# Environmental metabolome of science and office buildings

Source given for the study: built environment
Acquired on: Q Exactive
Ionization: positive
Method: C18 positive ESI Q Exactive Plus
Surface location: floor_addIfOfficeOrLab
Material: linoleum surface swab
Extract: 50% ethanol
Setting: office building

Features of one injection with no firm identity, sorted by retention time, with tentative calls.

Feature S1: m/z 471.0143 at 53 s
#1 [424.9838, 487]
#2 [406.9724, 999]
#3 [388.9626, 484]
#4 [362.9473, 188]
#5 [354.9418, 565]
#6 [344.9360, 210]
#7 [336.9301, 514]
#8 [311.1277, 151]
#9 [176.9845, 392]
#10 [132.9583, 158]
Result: Reads as inorganic or metal-containing ion. Estimated probability 0.80.

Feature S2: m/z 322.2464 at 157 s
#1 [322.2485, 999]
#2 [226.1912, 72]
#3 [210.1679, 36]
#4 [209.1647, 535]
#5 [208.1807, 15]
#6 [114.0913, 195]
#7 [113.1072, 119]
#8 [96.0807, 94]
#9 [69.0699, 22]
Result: By mass alone: 114.0913 C6H12NO+, 113.1072 C6H13N2+, 96.0807 C6H10N+. No confident formula. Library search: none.

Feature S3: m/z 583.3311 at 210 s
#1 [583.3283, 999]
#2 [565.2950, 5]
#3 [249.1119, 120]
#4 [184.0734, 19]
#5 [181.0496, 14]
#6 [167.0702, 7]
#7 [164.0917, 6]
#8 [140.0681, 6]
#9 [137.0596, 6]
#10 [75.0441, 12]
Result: [M+Na]+ of C25H52O13; best candidate, uncertain: COCCOCCOCCOCCOCCOCCOCCOCCOCCOCCOCCOCCO. This ion alone may not settle the call. Estimated probability 0.60.
Peak assignments: 583.3283 C25H52NaO13+ (precursor); 249.1119 C14H17O4+; 184.0734 C9H12O4+•; 181.0496 C9H9O4+; 167.0702 C9H11O3+; 137.0596 C8H9O2+; 75.0441 C3H7O2+

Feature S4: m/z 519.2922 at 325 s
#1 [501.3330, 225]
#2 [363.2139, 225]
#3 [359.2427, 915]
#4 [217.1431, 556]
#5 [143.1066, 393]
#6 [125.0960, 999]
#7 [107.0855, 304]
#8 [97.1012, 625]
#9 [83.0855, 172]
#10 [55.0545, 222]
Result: By mass alone: 143.1066 C8H15O2+, 125.0960 C8H13O+, 107.0855 C8H11+, 97.1012 C7H13+, 83.0855 C6H11+, 55.0545 C4H7+. Ranked ion formulas (unconfirmed): C27H44NaO8+ 0.17. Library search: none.

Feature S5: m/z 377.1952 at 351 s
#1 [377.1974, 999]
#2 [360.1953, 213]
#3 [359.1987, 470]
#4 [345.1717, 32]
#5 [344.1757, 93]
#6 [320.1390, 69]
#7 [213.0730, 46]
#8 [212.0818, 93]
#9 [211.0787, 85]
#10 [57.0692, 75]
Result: Ion formula probably C22H31O3S+. The selected precursor is its M+2 isotope peak.

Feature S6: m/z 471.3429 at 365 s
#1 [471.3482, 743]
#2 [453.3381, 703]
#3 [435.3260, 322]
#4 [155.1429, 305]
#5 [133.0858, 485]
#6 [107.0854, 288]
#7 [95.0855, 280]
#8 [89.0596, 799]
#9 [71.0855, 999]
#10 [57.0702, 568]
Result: By mass alone: 155.1429 C10H19O+, 133.0858 C6H13O3+, 107.0854 C8H11+, 95.0855 C7H11+, 89.0596 C4H9O2+, 71.0855 C5H11+, 57.0702 C4H9+. No confident formula. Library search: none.

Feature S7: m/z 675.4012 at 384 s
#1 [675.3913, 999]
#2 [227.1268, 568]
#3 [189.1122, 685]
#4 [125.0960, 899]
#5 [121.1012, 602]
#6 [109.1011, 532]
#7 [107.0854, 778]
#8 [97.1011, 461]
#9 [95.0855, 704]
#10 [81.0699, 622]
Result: By mass alone: 125.0960 C8H13O+, 121.1012 C9H13+, 109.1011 C8H13+, 107.0854 C8H11+, 97.1011 C7H13+, 95.0855 C7H11+, 81.0699 C6H9+. No confident formula. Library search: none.

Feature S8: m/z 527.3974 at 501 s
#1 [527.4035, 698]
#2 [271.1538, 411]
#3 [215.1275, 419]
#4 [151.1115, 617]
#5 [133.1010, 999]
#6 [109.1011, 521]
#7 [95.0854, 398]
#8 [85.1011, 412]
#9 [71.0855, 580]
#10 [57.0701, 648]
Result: By mass alone: 151.1115 C10H15O+, 133.1010 C10H13+, 109.1011 C8H13+, 95.0854 C7H11+, 85.1011 C6H13+, 71.0855 C5H11+, 57.0701 C4H9+. No confident formula. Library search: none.

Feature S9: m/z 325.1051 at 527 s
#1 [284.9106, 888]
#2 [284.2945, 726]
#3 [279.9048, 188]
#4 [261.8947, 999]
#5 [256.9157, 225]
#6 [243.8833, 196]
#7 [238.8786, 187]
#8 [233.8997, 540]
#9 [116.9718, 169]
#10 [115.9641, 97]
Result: No confident formula. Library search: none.

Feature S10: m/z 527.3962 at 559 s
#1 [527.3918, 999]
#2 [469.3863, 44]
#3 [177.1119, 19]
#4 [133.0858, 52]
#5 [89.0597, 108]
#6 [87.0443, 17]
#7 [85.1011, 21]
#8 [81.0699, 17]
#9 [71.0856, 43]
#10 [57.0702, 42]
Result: By mass alone: 133.0858 C6H13O3+, 89.0597 C4H9O2+, 87.0443 C4H7O2+, 85.1011 C6H13+, 81.0699 C6H9+, 71.0856 C5H11+, 57.0702 C4H9+. No confident formula. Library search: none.

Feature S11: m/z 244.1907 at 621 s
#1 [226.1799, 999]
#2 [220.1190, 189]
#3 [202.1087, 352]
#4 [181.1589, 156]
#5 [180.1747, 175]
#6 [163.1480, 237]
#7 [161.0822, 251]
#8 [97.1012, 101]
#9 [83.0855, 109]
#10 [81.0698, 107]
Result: Likely formula C13H25NO3 ([M+H]+, ion C13H26NO3+). Estimated probability 0.90.
Peak assignments: 226.1799 C13H24NO2+ loss of H2O; 181.1589 C12H21O+ loss of CH5NO2; 180.1747 C12H22N+ loss of CH2O2 + H2O; 163.1480 C12H19+ loss of CH7NO3; 97.1012 C7H13+; 83.0855 C6H11+; 81.0698 C6H9+
Chance of each structure for C13H25NO3 [M+H]+: 13-amino-13-oxotridecanoic acid, NC(=O)CCCCCCCCCCCC(=O)O (in silico): 0.13; 12-formamidododecanoic acid, O=CNCCCCCCCCCCCC(=O)O: 0.03; not listed: 0.84

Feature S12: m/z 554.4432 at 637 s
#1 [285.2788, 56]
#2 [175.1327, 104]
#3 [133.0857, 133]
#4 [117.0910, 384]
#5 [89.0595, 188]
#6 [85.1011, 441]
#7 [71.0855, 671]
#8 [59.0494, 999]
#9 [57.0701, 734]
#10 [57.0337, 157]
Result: By mass alone: 133.0857 C6H13O3+, 117.0910 C6H13O2+, 89.0595 C4H9O2+, 85.1011 C6H13+, 71.0855 C5H11+, 59.0494 C3H7O+, 57.0701 C4H9+, 57.0337 C3H5O+. No confident formula. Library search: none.

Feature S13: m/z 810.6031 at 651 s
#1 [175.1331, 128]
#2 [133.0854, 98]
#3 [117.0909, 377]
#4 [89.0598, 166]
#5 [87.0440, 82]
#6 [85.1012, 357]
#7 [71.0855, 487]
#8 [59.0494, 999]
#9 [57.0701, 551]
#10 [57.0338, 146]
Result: By mass alone: 133.0854 C6H13O3+, 117.0909 C6H13O2+, 89.0598 C4H9O2+, 87.0440 C4H7O2+, 85.1012 C6H13+, 71.0855 C5H11+, 59.0494 C3H7O+, 57.0701 C4H9+, 57.0338 C3H5O+. No confident formula. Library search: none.
